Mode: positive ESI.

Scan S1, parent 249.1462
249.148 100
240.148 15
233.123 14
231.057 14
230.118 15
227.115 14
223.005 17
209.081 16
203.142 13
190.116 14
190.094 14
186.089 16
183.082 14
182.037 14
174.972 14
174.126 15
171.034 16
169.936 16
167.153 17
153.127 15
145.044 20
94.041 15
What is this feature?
Ion formula C13H22NaO3+; adduct and structure open. This ion alone may not settle the call. Much of the strong signal is not assigned to this ion. Retention 3.5 min.

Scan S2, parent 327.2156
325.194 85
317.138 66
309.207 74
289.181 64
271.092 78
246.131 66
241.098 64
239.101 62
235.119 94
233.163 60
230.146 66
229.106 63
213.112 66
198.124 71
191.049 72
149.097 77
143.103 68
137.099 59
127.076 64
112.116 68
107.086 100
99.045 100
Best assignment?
Best ion formula, uncertain: C18H31O5+. This scan alone may not settle the call. Much of the strong signal is not assigned to this ion. Retention 3.5 min.

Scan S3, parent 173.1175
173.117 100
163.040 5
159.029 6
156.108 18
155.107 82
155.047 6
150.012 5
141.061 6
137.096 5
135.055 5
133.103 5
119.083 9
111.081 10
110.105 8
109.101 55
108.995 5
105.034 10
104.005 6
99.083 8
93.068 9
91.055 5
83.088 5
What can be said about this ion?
Likely formula C9H16O3 ([M+H]+, ion C9H17O3+). This scan alone may not settle the call. Retention 3.4 min.
Peak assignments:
- 91.055 C7H7+ (loss of C2H10O3)
- 109.101 C8H13+ (loss of CH2O2 + H2O)
- 111.081 C7H11O+ (loss of C2H6O2)
- 137.096 C9H13O+ (loss of 2 H2O)
- 155.107 C9H15O2+ (loss of H2O)
- 173.117 precursor
Structure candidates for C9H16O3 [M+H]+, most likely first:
- 4-oxononanoic acid, CCCCCC(=O)CCC(=O)O (18%)
- 6-(2-hydroxybutyl)oxan-2-one, CCC(O)CC1CCCC(=O)O1 (5%)
- not listed (77%)

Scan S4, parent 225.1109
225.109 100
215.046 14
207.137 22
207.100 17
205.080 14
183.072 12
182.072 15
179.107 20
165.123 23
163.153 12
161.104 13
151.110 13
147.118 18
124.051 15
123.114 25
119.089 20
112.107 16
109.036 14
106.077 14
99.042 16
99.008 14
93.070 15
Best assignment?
Ion formula C10H18NaO4+; adduct and structure open. This ion alone may not settle the call. Retention 3.6 min.

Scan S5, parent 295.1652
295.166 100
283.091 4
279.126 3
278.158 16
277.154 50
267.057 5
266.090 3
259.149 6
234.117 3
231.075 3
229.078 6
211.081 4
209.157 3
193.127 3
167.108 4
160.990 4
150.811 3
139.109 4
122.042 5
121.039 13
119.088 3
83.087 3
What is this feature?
Precursor loses H2O to 277.154. Low-mass fragments fit 167.108 C10H15O2+, 83.087 C6H11+. Retention 3.4 min.

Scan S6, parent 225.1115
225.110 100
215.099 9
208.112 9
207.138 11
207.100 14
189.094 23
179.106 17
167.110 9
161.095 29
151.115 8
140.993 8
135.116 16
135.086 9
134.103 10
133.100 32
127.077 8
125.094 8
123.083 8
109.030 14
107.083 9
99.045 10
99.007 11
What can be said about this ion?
Ion formula C10H18NaO4+; adduct and structure open. This ion alone may not settle the call. Retention 3.6 min.

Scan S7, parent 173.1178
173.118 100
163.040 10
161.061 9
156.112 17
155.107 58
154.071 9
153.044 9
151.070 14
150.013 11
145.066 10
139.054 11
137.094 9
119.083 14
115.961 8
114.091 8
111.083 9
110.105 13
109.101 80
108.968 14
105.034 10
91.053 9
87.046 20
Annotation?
Likely formula C9H16O3 ([M+H]+, ion C9H17O3+). Retention 3.5 min.

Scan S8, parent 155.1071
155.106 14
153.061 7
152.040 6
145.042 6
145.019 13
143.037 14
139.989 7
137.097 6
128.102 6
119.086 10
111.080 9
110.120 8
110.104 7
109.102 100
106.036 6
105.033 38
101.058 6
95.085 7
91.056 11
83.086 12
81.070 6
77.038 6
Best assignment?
Likely formula C9H14O2 ([M+H]+, ion C9H15O2+). Retention 3.4 min.
Peak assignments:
- 77.038 C6H5+ (loss of C3H10O2)
- 81.070 C6H9+ (loss of C3H6O2)
- 83.086 C6H11+ (loss of C3H4O2)
- 95.085 C7H11+ (loss of C2H4O2)
- 109.102 C8H13+ (loss of CH2O2)
- 111.080 C7H11O+ (loss of C2H4O)
- 119.086 C9H11+ (loss of 2 H2O)
- 137.097 C9H13O+ (loss of H2O)
- 155.106 precursor

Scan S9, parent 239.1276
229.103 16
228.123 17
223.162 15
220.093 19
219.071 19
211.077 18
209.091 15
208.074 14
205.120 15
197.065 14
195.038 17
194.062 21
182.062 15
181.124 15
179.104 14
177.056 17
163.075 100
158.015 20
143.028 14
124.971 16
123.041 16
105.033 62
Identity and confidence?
Best ion formula, uncertain: C13H19O4+. Much of the strong signal is not assigned to this ion. Retention 3.5 min.

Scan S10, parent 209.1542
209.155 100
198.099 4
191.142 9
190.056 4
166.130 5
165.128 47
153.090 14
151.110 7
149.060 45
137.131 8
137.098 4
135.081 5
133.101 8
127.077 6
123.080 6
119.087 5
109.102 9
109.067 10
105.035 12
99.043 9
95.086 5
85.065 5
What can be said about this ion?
Likely formula C13H20O2 ([M+H]+, ion C13H21O2+). Retention 3.6 min.
Peak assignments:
- 85.065 C5H9O+
- 95.086 C7H11+
- 99.043 C5H7O2+
- 109.102 C8H13+
- 123.080 C8H11O+ (loss of C5H10O)
- 133.101 C10H13+ (loss of C3H8O2)
- 135.081 C9H11O+ (loss of C4H10O)
- 137.131 C10H17+ (loss of C3H4O2)
- 151.110 C10H15O+ (loss of C3H6O)
- 153.090 C9H13O2+ (loss of C4H8)
- 165.128 C11H17O+ (loss of C2H4O)
- 191.142 C13H19O+ (loss of H2O)
- 209.155 precursor
Structure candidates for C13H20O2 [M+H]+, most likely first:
- CC(=O)C=CC12OC1(C)CCCC2(C)C (12%)
- not listed (88%)

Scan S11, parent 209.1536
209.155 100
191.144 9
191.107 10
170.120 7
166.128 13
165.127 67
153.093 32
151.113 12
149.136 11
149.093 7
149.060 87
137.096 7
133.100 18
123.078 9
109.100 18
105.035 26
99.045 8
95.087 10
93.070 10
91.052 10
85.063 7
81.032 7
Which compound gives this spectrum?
Likely formula C13H20O2 ([M+H]+, ion C13H21O2+). Retention 3.6 min.
Peak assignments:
- 85.063 C5H9O+
- 93.070 C7H9+
- 95.087 C7H11+
- 99.045 C5H7O2+
- 105.035 C7H5O+
- 109.100 C8H13+
- 133.100 C10H13+ (loss of C3H8O2)
- 137.096 C9H13O+ (loss of C4H8O)
- 151.113 C10H15O+ (loss of C3H6O)
- 153.093 C9H13O2+ (loss of C4H8)
- 165.127 C11H17O+ (loss of C2H4O)
- 191.144 C13H19O+ (loss of H2O)
- 209.155 precursor

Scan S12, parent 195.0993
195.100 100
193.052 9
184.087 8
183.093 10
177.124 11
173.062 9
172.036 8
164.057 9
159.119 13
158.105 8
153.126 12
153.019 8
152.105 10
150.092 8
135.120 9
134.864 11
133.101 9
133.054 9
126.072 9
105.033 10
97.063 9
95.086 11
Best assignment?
Ion formula C9H16NaO3+; adduct and structure open. This ion alone may not settle the call. Retention 3.4 min.

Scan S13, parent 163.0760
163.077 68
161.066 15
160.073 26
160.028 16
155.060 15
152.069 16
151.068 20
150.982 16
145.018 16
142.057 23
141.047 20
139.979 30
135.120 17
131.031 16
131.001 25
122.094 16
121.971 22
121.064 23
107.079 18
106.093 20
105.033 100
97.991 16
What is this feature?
Best ion formula, uncertain: C10H11O2+. Much of the strong signal is not assigned to this ion. Retention 3.3 min.

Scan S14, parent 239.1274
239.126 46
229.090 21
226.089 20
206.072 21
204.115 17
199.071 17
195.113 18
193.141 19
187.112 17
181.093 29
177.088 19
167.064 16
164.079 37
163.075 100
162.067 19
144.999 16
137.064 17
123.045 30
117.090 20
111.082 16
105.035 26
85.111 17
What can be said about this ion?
Ion formula C13H19O4+; adduct and structure open. This scan alone may not settle the call. Much of the strong signal is not assigned to this ion. Retention 3.5 min.

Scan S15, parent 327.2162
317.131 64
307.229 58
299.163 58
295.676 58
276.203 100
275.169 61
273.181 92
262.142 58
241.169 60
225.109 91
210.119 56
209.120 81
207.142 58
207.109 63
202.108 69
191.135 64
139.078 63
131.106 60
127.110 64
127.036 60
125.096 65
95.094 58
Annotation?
Best ion formula, uncertain: C18H31O5+. This scan alone may not settle the call. Much of the strong signal is not assigned to this ion. Retention 3.5 min.

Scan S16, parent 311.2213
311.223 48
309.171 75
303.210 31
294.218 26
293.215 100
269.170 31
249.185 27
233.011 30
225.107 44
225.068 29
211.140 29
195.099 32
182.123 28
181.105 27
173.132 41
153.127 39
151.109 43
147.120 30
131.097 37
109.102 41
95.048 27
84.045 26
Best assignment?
Best ion formula, uncertain: C18H31O4+. This scan alone may not settle the call. Much of the strong signal is not assigned to this ion. Retention 3.6 min.

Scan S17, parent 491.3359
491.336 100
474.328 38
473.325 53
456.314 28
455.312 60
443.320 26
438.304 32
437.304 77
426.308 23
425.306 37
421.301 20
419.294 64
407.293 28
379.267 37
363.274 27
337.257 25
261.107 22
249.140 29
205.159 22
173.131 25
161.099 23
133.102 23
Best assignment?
Precursor loses H2O to 473.325, 2 H2O to 455.312, 3 H2O to 437.304. Low-mass fragments fit 133.102 C10H13+. Retention 3.6 min.

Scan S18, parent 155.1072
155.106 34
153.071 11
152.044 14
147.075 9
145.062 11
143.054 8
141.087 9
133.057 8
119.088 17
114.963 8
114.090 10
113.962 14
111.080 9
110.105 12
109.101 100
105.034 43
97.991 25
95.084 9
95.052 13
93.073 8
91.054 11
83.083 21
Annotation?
Ion formula C9H15O2+; adduct and structure open. Much of the strong signal is not assigned to this ion. Retention 3.4 min.

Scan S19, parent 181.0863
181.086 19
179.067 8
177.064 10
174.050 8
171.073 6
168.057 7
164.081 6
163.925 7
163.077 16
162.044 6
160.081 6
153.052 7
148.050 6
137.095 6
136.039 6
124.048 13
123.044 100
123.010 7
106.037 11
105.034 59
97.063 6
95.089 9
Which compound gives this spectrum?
Likely formula C10H12O3 ([M+H]+, ion C10H13O3+). Retention 3.6 min.
Peak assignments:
- 105.034 C7H5O+ (loss of C3H8O2)
- 123.044 C7H7O2+ (loss of C3H6O)
- 137.095 C9H13O+ (loss of CO2)
- 181.086 precursor
Structure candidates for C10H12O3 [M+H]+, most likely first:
- 2-hydroxypropyl benzoate, CC(O)COC(=O)c1ccccc1 (13%)
- Nigrosirpexin F, CC(=O)CCCC1=CC(=O)C(O)=C1 (5%)
- not listed (82%)

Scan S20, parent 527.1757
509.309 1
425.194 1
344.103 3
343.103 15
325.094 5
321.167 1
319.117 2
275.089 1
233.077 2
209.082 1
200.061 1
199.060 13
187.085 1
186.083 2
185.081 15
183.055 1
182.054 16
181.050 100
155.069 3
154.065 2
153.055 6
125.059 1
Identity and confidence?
[M+H]+ of C24H30O13; a weak lead is COc1cc(C(=O)OCC2OC(Oc3cc(OC)c(OC)c(OC)c3)C(O)C(O)C2O)cc(OC)c1O or something close to it. Likely class: Tannins. Retention 3.3 min.
Peak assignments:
- 153.055 C8H9O3+
- 181.050 C9H9O4+
- 185.081 C9H13O4+
- 199.060 C9H11O5+
- 325.094 C15H17O8+
- 343.103 C15H19O9+
Structure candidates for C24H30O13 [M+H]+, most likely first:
- COc1cc(C(=O)OCC2OC(Oc3cc(OC)c(OC)c(OC)c3)C(O)C(O)C2O)cc(OC)c1O (12%)
- COc1cc(OC)c(OC2OC(COC(=O)c3cc(OC)c(O)c(OC)c3)C(O)C(O)C2O)c(OC)c1 (in silico) (4%)
- not listed (84%)

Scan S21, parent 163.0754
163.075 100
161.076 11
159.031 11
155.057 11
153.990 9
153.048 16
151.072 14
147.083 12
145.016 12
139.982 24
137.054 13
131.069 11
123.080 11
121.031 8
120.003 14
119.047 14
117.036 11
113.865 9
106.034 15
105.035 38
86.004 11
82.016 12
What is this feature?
Best ion formula, uncertain: C10H11O2+. Possibly formed in the source. Much of the strong signal is not assigned to this ion. Retention 3.5 min.

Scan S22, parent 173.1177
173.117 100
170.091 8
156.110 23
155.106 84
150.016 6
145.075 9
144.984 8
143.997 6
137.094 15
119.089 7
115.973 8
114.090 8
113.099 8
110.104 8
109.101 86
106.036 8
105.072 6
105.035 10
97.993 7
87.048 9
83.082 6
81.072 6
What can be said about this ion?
Likely formula C9H16O3 ([M+H]+, ion C9H17O3+). This scan alone may not settle the call. Retention 3.4 min.
Peak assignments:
- 109.101 C8H13+ (loss of CH2O2 + H2O)
- 155.106 C9H15O2+ (loss of H2O)
- 173.117 precursor
Structure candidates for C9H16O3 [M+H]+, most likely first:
- 5-ethyl-3-(2-hydroxypropyl)oxolan-2-one, CCC1CC(CC(C)O)C(=O)O1 (6%)
- not listed (94%)

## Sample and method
Organism: Homo sapiens
Instrument: maXis (Bruker Daltonics maXis series)
Preparation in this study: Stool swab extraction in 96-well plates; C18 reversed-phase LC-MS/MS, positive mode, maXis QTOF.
Material: human stool
Data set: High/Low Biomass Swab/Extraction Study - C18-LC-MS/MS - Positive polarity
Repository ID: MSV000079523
